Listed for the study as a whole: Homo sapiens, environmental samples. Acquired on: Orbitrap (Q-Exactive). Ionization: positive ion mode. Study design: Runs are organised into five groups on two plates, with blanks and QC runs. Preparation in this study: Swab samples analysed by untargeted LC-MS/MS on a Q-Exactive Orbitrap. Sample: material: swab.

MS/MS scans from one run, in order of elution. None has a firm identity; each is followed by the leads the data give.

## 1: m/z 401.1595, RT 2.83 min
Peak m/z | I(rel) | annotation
87.0445 | 141 | C4H7O2+
89.0602 | 999 | C4H9O2+
99.0444 | 197 | C5H7O2+
103.0757 | 220 | C5H11O2+
117.0912 | 140 | C6H13O2+
127.0748 | 130 | C7H11O2+
133.0859 | 959 | 
134.0909 | 113 | 
147.1032 | 127 | 
167.0702 | 334 | C9H11O3+
177.1121 | 129 | C8H17O4+
191.1302 | 132 | 
217.0855 | 160 | C13H13O3+
245.0695 | 164 | 
315.0853 | 261 | C17H15O6+ loss of C5H10O
330.1094 | 450 | C18H18O6+•
331.1202 | 130 | 
337.1577 | 160 | 
339.1813 | 124 | 
355.1686 | 124 | 
383.1640 | 892 | 
384.1731 | 181 | 
Call: Tentative composition C22H25O7+. Estimated probability 0.78.
Chance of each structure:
- syringaresinol, COc1cc(C2OCC3C(c4cc(OC)c(O)c(OC)c4)OCC23)cc(OC)c1O as [M+H-H2O]+, p=0.22
- C=C1C(=C)C(c2cc(OC)c(O)c(OC)c2)OC1c1cc(OC)c(O)c(OC)c1 as [M+H]+, p=0.04
- not listed, p=0.74

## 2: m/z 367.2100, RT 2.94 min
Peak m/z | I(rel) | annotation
89.0603 | 27 | C4H9O2+
99.0444 | 51 | C5H7O2+
101.0600 | 25 | C5H9O2+
107.0860 | 27 | C8H11+
109.0663 | 37 | 
125.0963 | 25 | C8H13O+
131.0704 | 60 | C6H11O3+
153.0911 | 27 | C9H13O2+
165.0908 | 28 | C10H13O2+
181.0497 | 26 | C9H9O4+
183.1014 | 28 | C10H15O3+
201.1120 | 123 | C10H17O4+
251.1251 | 322 | C12H20NaO4+
252.1290 | 47 | 
291.1563 | 36 | C15H24NaO4+ loss of C3H8O2
293.1353 | 30 | C14H22NaO5+ loss of C4H10O
309.1668 | 120 | C15H26NaO5+ loss of C3H6O
331.1901 | 27 | 
333.1919 | 25 | 
349.1988 | 130 | C18H30NaO5+ loss of H2O
350.2017 | 31 | 
367.2093 | 999 | C18H32NaO6+ precursor
Call: Tentative composition C18H32NaO6+. This ion alone may not settle the call. Estimated probability 0.84.

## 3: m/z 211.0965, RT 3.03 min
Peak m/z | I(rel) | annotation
93.0703 | 23 | 
95.0495 | 53 | C6H7O+
95.0859 | 23 | 
99.0444 | 29 | 
105.0338 | 574 | C7H5O+ benzoyl
105.0700 | 21 | 
106.0371 | 48 | 
107.0858 | 40 | 
133.1012 | 25 | 
149.0596 | 999 | C9H9O2+ (piece *CCOC(=O)c1ccccc1)
150.0629 | 127 | 
153.0908 | 49 | C9H13O2+ loss of C2H2O2
166.1222 | 22 | 
193.1223 | 27 | 
Call: Likely 2-(2-Hydroxyethoxy)ethyl benzoate, O=C(OCCOCCO)c1ccccc1 (C11H14O4, [M+H]+). Estimated probability 0.74.
Chance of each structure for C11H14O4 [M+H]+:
- 2-(2-Hydroxyethoxy)ethyl benzoate, O=C(OCCOCCO)c1ccccc1, p=0.74
- not listed, p=0.26

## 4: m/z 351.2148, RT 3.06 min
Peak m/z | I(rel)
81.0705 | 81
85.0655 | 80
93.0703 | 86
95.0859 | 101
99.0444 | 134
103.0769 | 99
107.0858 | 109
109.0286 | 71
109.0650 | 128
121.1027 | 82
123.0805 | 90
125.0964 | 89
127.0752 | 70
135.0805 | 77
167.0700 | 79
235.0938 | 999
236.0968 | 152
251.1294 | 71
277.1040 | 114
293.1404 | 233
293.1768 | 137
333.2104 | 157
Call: Small ions: 135.0805 C9H11O+, 125.0964 C8H13O+, 123.0805 C8H11O+, 109.0650 C7H9O+, 109.0286 C6H5O2+, 107.0858 C8H11+, 99.0444 C5H7O2+, 95.0859 C7H11+, 93.0703 C7H9+, 85.0655 C5H9O+, 81.0705 C6H9+.

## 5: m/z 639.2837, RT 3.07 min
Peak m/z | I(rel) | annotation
81.0348 | 9 | 
87.0445 | 32 | C4H7O2+
89.0602 | 135 | C4H9O2+
99.0450 | 6 | C5H7O2+
101.0612 | 10 | 
103.0766 | 8 | 
114.0924 | 5 | 
133.0860 | 77 | 
137.0605 | 8 | C8H9O2+
140.0695 | 8 | 
177.1121 | 18 | C8H17O4+
184.0760 | 20 | 
305.1612 | 11 | C14H25O7+
319.1750 | 6 | C15H27O7+
347.0953 | 20 | C12H20NaO10+
349.1897 | 9 | 
393.2152 | 10 | 
477.2305 | 114 | C20H38NaO11+
478.2338 | 32 | 
509.1574 | 9 | 
604.8444 | 5 | 
639.2820 | 999 | C26H48NaO16+ precursor
Call: Tentative composition C26H48NaO16+. Estimated probability 0.53.
Chance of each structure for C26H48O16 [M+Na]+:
- CCCCCCCCOC1OC(COC2OC(CO)C(O)C(O)C2O)C(O)C(OC2OC(CO)C(O)C(O)C2O)C1O, p=0.12
- not listed, p=0.88

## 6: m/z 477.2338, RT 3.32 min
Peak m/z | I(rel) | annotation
80.0549 | 18 | 
83.0496 | 15 | C5H7O+
87.0446 | 42 | C4H7O2+
89.0602 | 186 | C4H9O2+
93.0703 | 14 | C7H9+
99.0444 | 19 | C5H7O2+
101.0601 | 39 | C5H9O2+
102.0681 | 23 | 
107.0858 | 13 | C8H11+
111.0443 | 54 | C6H7O2+
125.0963 | 19 | C8H13O+
129.0546 | 34 | C6H9O3+
133.0859 | 110 | 
147.0653 | 14 | C6H11O4+
177.1122 | 38 | C8H17O4+
185.0807 | 90 | C9H13O4+
203.0912 | 60 | C9H15O5+
211.0752 | 16 | C14H11O2+
281.1534 | 40 | C19H21O2+
315.1773 | 52 | 
331.1382 | 56 | C15H23O8+
477.2315 | 999 | C22H37O11+ precursor
Call: Tentative composition C22H37O11+. A better scan would help confirm this. Estimated probability 0.63.
Chance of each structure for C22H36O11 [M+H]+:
- O=C1CCCCC(=O)OCCOCCOC(=O)CCCCC(=O)OCCOCCOCCO1 (in silico), p=0.11
- not listed, p=0.89

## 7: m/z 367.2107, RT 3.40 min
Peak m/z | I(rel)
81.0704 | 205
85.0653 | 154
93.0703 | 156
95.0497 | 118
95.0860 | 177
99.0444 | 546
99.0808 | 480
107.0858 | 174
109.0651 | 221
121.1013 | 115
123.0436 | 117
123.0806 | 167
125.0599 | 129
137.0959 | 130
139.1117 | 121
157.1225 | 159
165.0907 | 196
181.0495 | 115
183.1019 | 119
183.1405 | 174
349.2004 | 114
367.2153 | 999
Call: Mass differences fit H2O to 349.2004. Tentative formulas, best first: C20H31O6+ 0.87. Assuming C20H31O6+: main product ions: 349.2004 C20H29O5+, 183.1019 C10H15O3+, 181.0495 C9H9O4+, 165.0907 C10H13O2+, 157.1225 C9H17O2+, 139.1117 C9H15O+, 137.0959 C9H13O+, 125.0599 C7H9O2+, 123.0806 C8H11O+, 123.0436 C7H7O2+, 121.1013 C9H13+, 109.0651 C7H9O+, 107.0858 C8H11+, 99.0808 C6H11O+, 99.0444 C5H7O2+, 95.0860 C7H11+, 95.0497 C6H7O+, 93.0703 C7H9+, 85.0653 C5H9O+, 81.0704 C6H9+.

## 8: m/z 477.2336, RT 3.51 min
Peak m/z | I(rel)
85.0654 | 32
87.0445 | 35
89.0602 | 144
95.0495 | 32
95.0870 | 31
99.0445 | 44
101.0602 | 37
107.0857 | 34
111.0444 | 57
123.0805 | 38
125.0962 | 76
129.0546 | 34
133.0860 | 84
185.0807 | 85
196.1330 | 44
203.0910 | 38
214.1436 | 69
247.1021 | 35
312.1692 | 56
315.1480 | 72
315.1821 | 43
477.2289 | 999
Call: Mass differences fit C6H10O5 to 315.1821. Small ions: 129.0546 C6H9O3+, 125.0962 C8H13O+, 123.0805 C8H11O+, 111.0444 C6H7O2+, 107.0857 C8H11+, 101.0602 C5H9O2+, 99.0445 C5H7O2+, 95.0495 C6H7O+, 89.0602 C4H9O2+, 87.0445 C4H7O2+, 85.0654 C5H9O+. Tentative formulas, best first: C23H33N4O7+ 0.11.

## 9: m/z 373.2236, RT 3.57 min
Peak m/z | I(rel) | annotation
79.0548 | 151 | C6H7+
81.0704 | 148 | C6H9+
83.0861 | 999 | C6H11+
93.0702 | 156 | C7H9+
95.0860 | 97 | C7H11+
97.1016 | 572 | C7H13+
107.0858 | 244 | C8H11+
111.0807 | 489 | C7H11O+
114.0916 | 138 | 
125.0962 | 586 | C8H13O+
129.0911 | 240 | C7H13O2+
139.0753 | 116 | C8H11O2+
143.1066 | 98 | C8H15O2+
151.0390 | 89 | C8H7O3+
157.0860 | 184 | C8H13O3+
175.0965 | 545 | C8H15O4+
189.1120 | 268 | C9H17O4+
213.1150 | 92 | 
242.1748 | 730 | 
245.1379 | 273 | C12H21O5+
355.2116 | 90 | C19H31O6+ loss of H2O
373.2225 | 824 | C19H33O7+ precursor
Call: Tentative composition C19H33O7+. A better scan would help confirm this. Estimated probability 0.71.

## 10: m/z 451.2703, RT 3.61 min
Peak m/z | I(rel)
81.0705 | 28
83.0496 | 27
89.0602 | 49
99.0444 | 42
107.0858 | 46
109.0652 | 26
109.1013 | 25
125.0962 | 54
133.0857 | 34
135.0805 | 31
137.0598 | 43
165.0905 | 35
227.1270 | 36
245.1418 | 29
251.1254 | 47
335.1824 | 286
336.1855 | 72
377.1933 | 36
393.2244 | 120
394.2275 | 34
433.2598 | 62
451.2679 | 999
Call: Mass differences fit H2O to 433.2598. Small ions: 135.0805 C9H11O+, 125.0962 C8H13O+, 109.1013 C8H13+, 109.0652 C7H9O+, 107.0858 C8H11+, 99.0444 C5H7O2+, 89.0602 C4H9O2+, 83.0496 C5H7O+, 81.0705 C6H9+.

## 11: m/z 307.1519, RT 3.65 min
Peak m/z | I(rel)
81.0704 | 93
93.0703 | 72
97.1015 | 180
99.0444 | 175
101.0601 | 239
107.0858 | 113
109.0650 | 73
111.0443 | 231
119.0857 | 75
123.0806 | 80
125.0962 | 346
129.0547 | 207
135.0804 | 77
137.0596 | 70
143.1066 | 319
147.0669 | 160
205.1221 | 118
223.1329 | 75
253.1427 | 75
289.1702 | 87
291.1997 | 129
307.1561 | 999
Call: Small ions: 135.0804 C9H11O+, 129.0547 C6H9O3+, 125.0962 C8H13O+, 123.0806 C8H11O+, 119.0857 C9H11+, 111.0443 C6H7O2+, 109.0650 C7H9O+, 107.0858 C8H11+, 101.0601 C5H9O2+, 99.0444 C5H7O2+, 97.1015 C7H13+, 93.0703 C7H9+, 81.0704 C6H9+.

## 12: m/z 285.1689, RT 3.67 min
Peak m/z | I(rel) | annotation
81.0704 | 533 | C6H9+
83.0860 | 294 | C6H11+
93.0704 | 480 | C7H9+
95.0497 | 255 | C6H7O+
95.0860 | 467 | C7H11+
97.0652 | 246 | C6H9O+
105.0703 | 269 | C8H9+
107.0858 | 481 | C8H11+
109.1014 | 290 | C8H13+
119.0859 | 325 | C9H11+
121.1012 | 330 | C9H13+
142.1590 | 360 | 
149.1322 | 440 | C11H17+
185.1324 | 622 | C14H17+
203.1429 | 498 | C14H19O+ loss of CH6O4
213.1273 | 255 | C15H17O+ loss of H8O4
221.1535 | 531 | C14H21O2+ loss of CH2O2 + H2O
231.1406 | 789 | 
231.1619 | 462 | 
249.1482 | 999 | C15H21O3+ loss of 2 H2O
250.1518 | 272 | 
253.0860 | 284 | 
Call: Likely formula C15H24O5 ([M+H]+, ion C15H25O5+). Estimated probability 0.85.

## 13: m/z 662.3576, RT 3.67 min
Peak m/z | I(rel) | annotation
81.0341 | 44 | C5H5O+
85.0289 | 999 | C4H5O2+
86.0322 | 46 | 
87.0445 | 125 | C4H7O2+
89.0602 | 390 | C4H9O2+
91.0395 | 66 | C3H7O3+
97.0288 | 242 | C5H5O2+
99.0445 | 57 | C5H7O2+
101.0600 | 70 | C5H9O2+
102.0681 | 30 | 
103.0393 | 111 | C4H7O3+
103.0758 | 48 | C5H11O2+
109.0287 | 87 | C6H5O2+
127.0390 | 415 | C6H7O3+
128.0423 | 35 | 
133.0859 | 216 | 
145.0495 | 934 | C6H9O4+
146.0529 | 63 | 
163.0600 | 230 | C6H11O5+
177.1122 | 72 | C8H17O4+
325.1124 | 69 | C12H21O10+
447.3461 | 44 | 
Call: Likely formula C28H52O16 ([M+NH4]+, ion C28H56NO16+). Estimated probability 0.89.

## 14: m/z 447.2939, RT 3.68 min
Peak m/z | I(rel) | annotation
81.0705 | 15 | C6H9+
89.0601 | 31 | C4H9O2+
93.0704 | 13 | C7H9+
95.0496 | 12 | C6H7O+
95.0858 | 12 | C7H11+
97.1015 | 15 | C7H13+
99.0445 | 21 | C5H7O2+
103.0755 | 14 | C5H11O2+
107.0857 | 19 | C8H11+
109.0650 | 14 | C7H9O+
109.1014 | 12 | C8H13+
121.0767 | 12 | 
123.0806 | 15 | C8H11O+
125.0962 | 35 | C8H13O+
133.0859 | 22 | 
133.1012 | 21 | 
151.1118 | 14 | C10H15O+
189.1145 | 18 | 
215.1270 | 12 | C11H19O4+
227.1273 | 14 | C12H19O4+
245.1422 | 18 | 
447.2925 | 999 | C21H44NaO8+ precursor
Call: Tentative composition C21H44NaO8+. This ion alone may not settle the call. Estimated probability 0.73.

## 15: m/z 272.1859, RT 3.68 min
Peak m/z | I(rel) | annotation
81.0705 | 96 | C6H9+
83.0861 | 115 | C6H11+
93.0703 | 68 | C7H9+
95.0859 | 93 | C7H11+
97.1016 | 272 | C7H13+
100.0761 | 336 | C5H10NO+
107.0859 | 151 | C8H11+
109.1015 | 116 | C8H13+
125.0962 | 398 | C8H13O+
135.0806 | 94 | C9H11O+
137.0962 | 159 | C9H13O+
147.0440 | 279 | C9H7O2+
153.0182 | 484 | 
153.0910 | 74 | C9H13O2+
154.1226 | 354 | C9H16NO+
189.1120 | 170 | C9H17O4+ loss of C5H9N
217.1428 | 124 | C11H21O4+ loss of C3H5N
226.1800 | 999 | C13H24NO2+ loss of CH2O2
227.1829 | 187 | 
254.1749 | 435 | C14H24NO3+ loss of H2O
255.1779 | 95 | 
272.1854 | 81 | C14H26NO4+ precursor
Call: Likely formula C14H25NO4 ([M+H]+, ion C14H26NO4+). Estimated probability 0.80.
